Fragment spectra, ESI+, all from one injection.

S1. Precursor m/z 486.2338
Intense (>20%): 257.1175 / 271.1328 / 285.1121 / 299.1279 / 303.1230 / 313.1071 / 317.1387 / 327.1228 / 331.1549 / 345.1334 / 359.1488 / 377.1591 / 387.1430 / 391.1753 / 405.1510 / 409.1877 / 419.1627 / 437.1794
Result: Ion C23H36NO10+, likely [M+NH4]+ of C23H32O10; structure open. Retention time: 542 s.

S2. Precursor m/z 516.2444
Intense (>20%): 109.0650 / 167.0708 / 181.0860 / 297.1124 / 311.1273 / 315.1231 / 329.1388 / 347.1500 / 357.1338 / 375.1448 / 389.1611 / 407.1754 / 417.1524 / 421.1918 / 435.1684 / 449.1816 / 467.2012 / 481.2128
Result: Tentative composition C24H38NO11+. Another ion of the same compound would help confirm this. Retention time: 501 s.

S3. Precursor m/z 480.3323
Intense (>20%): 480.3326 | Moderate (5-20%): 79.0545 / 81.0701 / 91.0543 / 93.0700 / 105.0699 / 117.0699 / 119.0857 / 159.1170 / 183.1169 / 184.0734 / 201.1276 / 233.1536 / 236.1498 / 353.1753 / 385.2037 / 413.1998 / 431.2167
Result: By mass alone: 159.1170 C12H15+, 119.0857 C9H11+, 117.0699 C9H9+, 105.0699 C8H9+, 93.0700 C7H9+, 91.0543 C7H7+, 81.0701 C6H9+, 79.0545 C6H7+. Retention time: 553 s.

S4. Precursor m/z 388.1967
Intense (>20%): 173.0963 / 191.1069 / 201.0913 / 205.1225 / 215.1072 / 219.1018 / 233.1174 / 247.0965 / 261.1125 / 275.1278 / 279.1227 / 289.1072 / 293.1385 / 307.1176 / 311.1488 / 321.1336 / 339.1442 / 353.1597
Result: Ion C18H30NO8+, likely [M+NH4]+ of C18H26O8; structure open. (p = 0.99). Retention time: 443 s.
Annotated peaks: 353.1597 C18H25O7+ (H2O + NH3 lost); 339.1442 C17H23O7+ (CH7NO lost); 321.1336 C17H21O6+ (CH9NO2 lost); 311.1488 C16H23O6+ (C2H7NO2 lost); 307.1176 C16H19O6+ (C2H11NO2 lost); 293.1385 C16H21O5+ (C2H9NO3 lost); 289.1072 C16H17O5+ (C2H13NO3 lost); 279.1227 C15H19O5+; 275.1278 C16H19O4+; 261.1125 C15H17O4+; 205.1225 C13H17O2+; 201.0913 C13H13O2+; 191.1069 C12H15O2+; 173.0963 C12H13O+

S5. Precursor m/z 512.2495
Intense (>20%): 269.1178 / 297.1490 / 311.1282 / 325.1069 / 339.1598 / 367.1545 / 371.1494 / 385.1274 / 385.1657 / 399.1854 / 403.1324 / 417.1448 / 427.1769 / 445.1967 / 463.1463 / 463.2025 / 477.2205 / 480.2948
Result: Tentative composition C25H38NO10+. Some main peaks are unassigned, so the spectrum may be mixed. Retention time: 447 s.

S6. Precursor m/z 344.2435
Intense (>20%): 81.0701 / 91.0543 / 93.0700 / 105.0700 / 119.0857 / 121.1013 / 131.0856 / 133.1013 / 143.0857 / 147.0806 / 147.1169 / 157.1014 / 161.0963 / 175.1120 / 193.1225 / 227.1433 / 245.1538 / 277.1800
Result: Ion C18H34NO5+, likely [M+NH4]+ of C18H30O5; structure open. A better scan would help confirm this. (p = 0.85). Retention time: 525 s.
Annotated peaks: 277.1800 C17H25O3+ (CH9NO2 lost); 245.1538 C16H21O2+ (C2H13NO3 lost); 227.1433 C16H19O+; 175.1120 C12H15O+; 161.0963 C11H13O+; 157.1014 C12H13+; 147.1169 C11H15+; 147.0806 C10H11O+; 143.0857 C11H11+; 133.1013 C10H13+; 131.0856 C10H11+; 121.1013 C9H13+; 119.0857 C9H11+; 105.0700 C8H9+; 93.0700 C7H9+; 91.0543 C7H7+; 81.0701 C6H9+

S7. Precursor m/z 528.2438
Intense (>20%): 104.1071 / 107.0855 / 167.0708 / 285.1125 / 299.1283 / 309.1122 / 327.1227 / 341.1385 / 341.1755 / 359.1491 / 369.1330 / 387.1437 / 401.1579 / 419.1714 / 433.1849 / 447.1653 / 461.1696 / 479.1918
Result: Tentative composition C25H38NO11+. (p = 0.75). Retention time: 516 s.
Annotated peaks: 479.1918 C24H31O10+ (CH7NO lost); 447.1653 C23H27O9+ (C2H11NO2 lost); 433.1849 C23H29O8+ (C2H9NO3 lost); 419.1714 C22H27O8+; 285.1125 C17H17O4+; 167.0708 C9H11O3+; 107.0855 C8H11+

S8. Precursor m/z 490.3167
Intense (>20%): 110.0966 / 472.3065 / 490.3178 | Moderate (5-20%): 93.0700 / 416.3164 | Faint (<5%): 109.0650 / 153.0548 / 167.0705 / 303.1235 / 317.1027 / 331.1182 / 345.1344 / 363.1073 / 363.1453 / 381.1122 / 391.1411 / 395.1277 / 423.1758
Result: Tentative composition C28H44NO6+. (p = 0.62). Retention time: 394 s.
Annotated peaks: 490.3178 precursor; 472.3065 C28H42NO5+ (H2O lost); 416.3164 C26H42NO3+ (C2H2O3 lost); 303.1235 C17H19O5+; 167.0705 C9H11O3+; 153.0548 C8H9O3+; 110.0966 C7H12N+; 109.0650 C7H9O+; 93.0700 C7H9+

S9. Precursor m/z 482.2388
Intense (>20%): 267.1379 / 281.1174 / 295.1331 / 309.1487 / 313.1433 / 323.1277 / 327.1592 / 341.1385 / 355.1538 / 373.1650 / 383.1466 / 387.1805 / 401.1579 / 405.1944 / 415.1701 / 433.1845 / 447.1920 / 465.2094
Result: Ion C24H36NO9+, likely [M+NH4]+ of C24H32O9; structure open. Retention time: 541 s.

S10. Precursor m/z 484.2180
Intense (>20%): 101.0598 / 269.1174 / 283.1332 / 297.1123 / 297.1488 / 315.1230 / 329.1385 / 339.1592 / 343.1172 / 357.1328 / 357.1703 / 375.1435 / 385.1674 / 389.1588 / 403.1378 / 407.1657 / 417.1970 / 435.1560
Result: Tentative composition C23H34NO10+. The call may need more than this one scan. (p = 0.72). Retention time: 524 s.
Annotated peaks: 389.1588 C21H25O7+ (C2H9NO3 lost); 375.1435 C20H23O7+; 357.1703 C21H25O5+; 357.1328 C20H21O6+; 339.1592 C21H23O4+; 101.0598 C5H9O2+

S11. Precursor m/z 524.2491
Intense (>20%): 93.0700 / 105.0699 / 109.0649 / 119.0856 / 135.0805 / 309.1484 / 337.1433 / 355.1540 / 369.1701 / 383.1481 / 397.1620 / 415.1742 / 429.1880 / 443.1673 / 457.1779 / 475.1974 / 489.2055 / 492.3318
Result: Ion C26H38NO10+, likely [M+NH4]+ of C26H34O10; structure open. (p = 0.71). Retention time: 531 s.
Annotated peaks: 475.1974 C25H31O9+ (CH7NO lost); 135.0805 C9H11O+; 119.0856 C9H11+; 109.0649 C7H9O+; 105.0699 C8H9+; 93.0700 C7H9+
Ranked candidates for C26H34O10 [M+NH4]+: limonoic acid, CC1(C)OC(CC(=O)O)C2(CO)C1CC(=O)C1(C)C2CCC(C)(C(O)c2ccoc2)C12OC2C(=O)O (0.13); something else (0.87)

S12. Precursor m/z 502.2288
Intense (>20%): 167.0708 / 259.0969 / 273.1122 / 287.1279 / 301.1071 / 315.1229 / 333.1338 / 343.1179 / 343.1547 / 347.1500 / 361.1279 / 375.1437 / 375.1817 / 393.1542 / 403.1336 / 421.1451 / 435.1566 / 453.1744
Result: Probably not a sample metabolite as such: calcium adduct ion, CaC18H39N4O8Na+. (p = 0.50). Retention time: 496 s.

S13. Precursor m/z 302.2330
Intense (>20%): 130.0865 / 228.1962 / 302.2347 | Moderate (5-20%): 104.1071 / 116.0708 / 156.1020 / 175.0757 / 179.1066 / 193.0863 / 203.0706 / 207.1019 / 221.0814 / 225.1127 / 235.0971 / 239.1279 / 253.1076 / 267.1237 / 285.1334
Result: Ion C16H32NO4+, likely [M+H]+ of C16H31NO4; structure open. (p = 0.77). Retention time: 384 s.
Annotated peaks: 302.2347 precursor; 228.1962 C13H26NO2+ (C3H6O2 lost); 156.1020 C8H14NO2+; 130.0865 C6H12NO2+; 116.0708 C5H10NO2+; 104.1071 C5H14NO+

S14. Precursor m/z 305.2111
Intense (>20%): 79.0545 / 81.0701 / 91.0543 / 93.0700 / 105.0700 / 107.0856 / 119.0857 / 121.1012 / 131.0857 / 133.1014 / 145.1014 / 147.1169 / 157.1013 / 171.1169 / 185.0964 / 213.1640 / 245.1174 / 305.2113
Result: Tentatively the lipid MG 16:4 (C19H30O4, [M+H-H2O]+). (p = 0.61). Retention time: 548 s.
Annotated peaks: 305.2113 precursor; 213.1640 C16H21+ (C3H8O3 lost); 171.1169 C13H15+; 157.1013 C12H13+; 147.1169 C11H15+; 145.1014 C11H13+; 133.1014 C10H13+; 131.0857 C10H11+; 121.1012 C9H13+; 119.0857 C9H11+; 107.0856 C8H11+; 105.0700 C8H9+; 93.0700 C7H9+; 91.0543 C7H7+; 81.0701 C6H9+; 79.0545 C6H7+

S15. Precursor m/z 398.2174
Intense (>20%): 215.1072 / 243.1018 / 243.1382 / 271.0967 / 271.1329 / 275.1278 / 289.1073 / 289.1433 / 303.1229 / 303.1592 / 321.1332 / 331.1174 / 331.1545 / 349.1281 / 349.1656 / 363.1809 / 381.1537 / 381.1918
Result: Ion C20H32NO7+, likely [M+NH4]+ of C20H28O7; structure open. (p = 0.99). Retention time: 458 s.
Annotated peaks: 381.1918 C20H29O7+ (NH3 lost); 363.1809 C20H27O6+ (H2O + NH3 lost); 349.1656 C19H25O6+ (CH7NO lost); 331.1545 C19H23O5+ (CH9NO2 lost); 321.1332 C17H21O6+ (C3H11NO lost); 303.1592 C18H23O4+ (C2H9NO3 lost); 303.1229 C17H19O5+ (C3H13NO2 lost); 289.1433 C17H21O4+; 271.1329 C17H19O3+; 215.1072 C14H15O2+

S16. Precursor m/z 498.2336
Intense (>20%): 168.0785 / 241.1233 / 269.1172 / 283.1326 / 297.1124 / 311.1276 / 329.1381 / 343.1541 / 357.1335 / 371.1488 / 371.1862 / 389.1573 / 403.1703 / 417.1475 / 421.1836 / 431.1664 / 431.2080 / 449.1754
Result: Tentative composition C24H36NO10+. Retention time: 542 s.

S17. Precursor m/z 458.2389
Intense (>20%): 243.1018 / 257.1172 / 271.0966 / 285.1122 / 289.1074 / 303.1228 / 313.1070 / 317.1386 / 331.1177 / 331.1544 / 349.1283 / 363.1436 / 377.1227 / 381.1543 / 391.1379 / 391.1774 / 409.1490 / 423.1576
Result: Ion C22H36NO9+, likely [M+NH4]+ of C22H32O9; structure open. Some main peaks are unassigned, so the spectrum may be mixed. Retention time: 434 s.

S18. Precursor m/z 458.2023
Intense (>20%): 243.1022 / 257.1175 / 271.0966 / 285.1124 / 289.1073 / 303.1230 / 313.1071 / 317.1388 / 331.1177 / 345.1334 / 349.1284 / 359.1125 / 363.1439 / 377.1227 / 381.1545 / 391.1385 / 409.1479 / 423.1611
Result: Ion C21H32NO10+, likely [M+NH4]+ of C21H28O10; structure open. (p = 0.97). Retention time: 406 s.
Annotated peaks: 391.1385 C20H23O8+ (CH9NO2 lost); 381.1545 C19H25O8+ (C2H7NO2 lost); 377.1227 C19H21O8+ (C2H11NO2 lost); 363.1439 C19H23O7+ (C2H9NO3 lost); 359.1125 C19H19O7+ (C2H13NO3 lost); 349.1284 C18H21O7+; 345.1334 C19H21O6+; 331.1177 C18H19O6+; 317.1388 C18H21O5+; 313.1071 C18H17O5+; 243.1022 C15H15O3+

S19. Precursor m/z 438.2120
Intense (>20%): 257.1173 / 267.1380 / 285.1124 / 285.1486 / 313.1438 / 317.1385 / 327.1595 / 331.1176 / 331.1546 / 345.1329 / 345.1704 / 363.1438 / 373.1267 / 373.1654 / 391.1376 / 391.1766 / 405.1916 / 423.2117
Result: Ion C22H32NO8+, likely [M+NH4]+ of C22H28O8; structure open. A better scan would help confirm this. (p = 0.85). Retention time: 461 s.
Annotated peaks: 391.1766 C21H27O7+ (CH5NO lost); 373.1654 C21H25O6+ (CH7NO2 lost); 363.1438 C19H23O7+ (C3H9NO lost); 345.1704 C20H25O5+ (C2H7NO3 lost); 345.1329 C19H21O6+ (C3H11NO2 lost); 331.1546 C19H23O5+; 327.1595 C20H23O4+; 317.1385 C18H21O5+; 313.1438 C19H21O4+; 285.1486 C18H21O3+; 257.1173 C16H17O3+

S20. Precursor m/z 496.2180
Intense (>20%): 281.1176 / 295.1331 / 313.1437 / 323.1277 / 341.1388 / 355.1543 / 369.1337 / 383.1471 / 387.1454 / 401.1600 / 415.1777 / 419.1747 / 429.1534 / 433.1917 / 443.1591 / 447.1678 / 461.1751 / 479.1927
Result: Composition C24H34NO10+; not identified further. Retention time: 397 s.

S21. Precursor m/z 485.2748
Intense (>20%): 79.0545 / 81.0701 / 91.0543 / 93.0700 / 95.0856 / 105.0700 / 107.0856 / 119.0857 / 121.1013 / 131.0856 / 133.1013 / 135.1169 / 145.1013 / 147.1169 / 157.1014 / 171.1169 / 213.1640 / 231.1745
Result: Tentatively the lipid MGMG 16:4 (C25H40O9, [M+H]+). (p = 0.60). Retention time: 539 s.
Annotated peaks: 231.1745 C16H23O+; 213.1640 C16H21+; 171.1169 C13H15+; 157.1014 C12H13+; 147.1169 C11H15+; 145.1013 C11H13+; 135.1169 C10H15+; 133.1013 C10H13+; 131.0856 C10H11+; 121.1013 C9H13+; 119.0857 C9H11+; 107.0856 C8H11+; 105.0700 C8H9+; 95.0856 C7H11+; 93.0700 C7H9+; 91.0543 C7H7+; 81.0701 C6H9+; 79.0545 C6H7+

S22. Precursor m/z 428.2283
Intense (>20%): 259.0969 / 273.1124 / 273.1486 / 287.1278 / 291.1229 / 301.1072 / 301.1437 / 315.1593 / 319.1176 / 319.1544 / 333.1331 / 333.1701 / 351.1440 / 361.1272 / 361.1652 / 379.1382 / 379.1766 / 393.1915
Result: Ion C21H34NO8+, likely [M+NH4]+ of C21H30O8; structure open. (p = 0.96). Retention time: 455 s.
Annotated peaks: 393.1915 C21H29O7+ (H2O + NH3 lost); 379.1766 C20H27O7+ (CH7NO lost); 361.1652 C20H25O6+ (CH9NO2 lost); 351.1440 C18H23O7+ (C3H11NO lost); 333.1701 C19H25O5+ (C2H9NO3 lost); 333.1331 C18H21O6+ (C3H13NO2 lost); 319.1544 C18H23O5+; 315.1593 C19H23O4+; 301.1437 C18H21O4+

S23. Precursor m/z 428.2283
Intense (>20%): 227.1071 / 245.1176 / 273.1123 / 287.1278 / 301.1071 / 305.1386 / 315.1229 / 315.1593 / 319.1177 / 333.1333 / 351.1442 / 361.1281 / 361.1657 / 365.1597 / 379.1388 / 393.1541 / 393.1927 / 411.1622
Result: Ion C21H34NO8+, likely [M+NH4]+ of C21H30O8; structure open. Some main peaks are unassigned, so the spectrum may be mixed. Retention time: 397 s.

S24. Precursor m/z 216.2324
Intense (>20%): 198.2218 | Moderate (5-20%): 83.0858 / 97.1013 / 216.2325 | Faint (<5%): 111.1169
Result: Tentatively the lipid SPB 13:0;O (C13H29NO, [M+H]+). (p = 0.59). Retention time: 479 s.
Annotated peaks: 216.2325 precursor; 198.2218 C13H28N+ (H2O lost); 97.1013 C7H13+; 83.0858 C6H11+

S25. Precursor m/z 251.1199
Intense (>20%): 145.1014 / 171.0573 / 197.1327 / 215.1434 / 233.1094 / 251.1202 | Moderate (5-20%): 95.0857 / 107.0856 / 131.0857 / 157.1014 / 159.1170 / 173.0964 / 173.1327 / 187.1483 / 191.1069 / 193.0780 / 209.0729 / 219.1017
Result: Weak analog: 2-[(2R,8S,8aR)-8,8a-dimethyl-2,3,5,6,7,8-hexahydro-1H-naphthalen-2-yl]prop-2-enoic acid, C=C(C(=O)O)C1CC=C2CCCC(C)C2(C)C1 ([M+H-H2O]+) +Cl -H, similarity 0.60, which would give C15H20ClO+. Formula candidates: C15H20ClO+ (87% of fragment height). If C15H20ClO+: assigned ions: 233.1094 C15H18Cl+, 215.1434 C15H19O+, 209.0729 C12H14ClO+, 197.1327 C15H17+, 193.0780 C12H14Cl+, 187.1483 C14H19+, 173.1327 C13H17+, 173.0964 C12H13O+, 171.0573 C9H12ClO+, 159.1170 C12H15+, 157.1014 C12H13+, 145.1014 C11H13+, 131.0857 C10H11+, 107.0856 C8H11+, 95.0857 C7H11+. Neutral losses: H2O to 233.1094, HCl to 215.1434, C3H6 to 209.0729. Retention time: 489 s.

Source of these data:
Source given for the study: Ocean Environmental Samples
Instrument: Q Exactive
Sample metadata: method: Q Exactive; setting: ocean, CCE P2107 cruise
Dataset: 220420 CCEP2107JA EnvMetabOrbi
Tags: Ocean
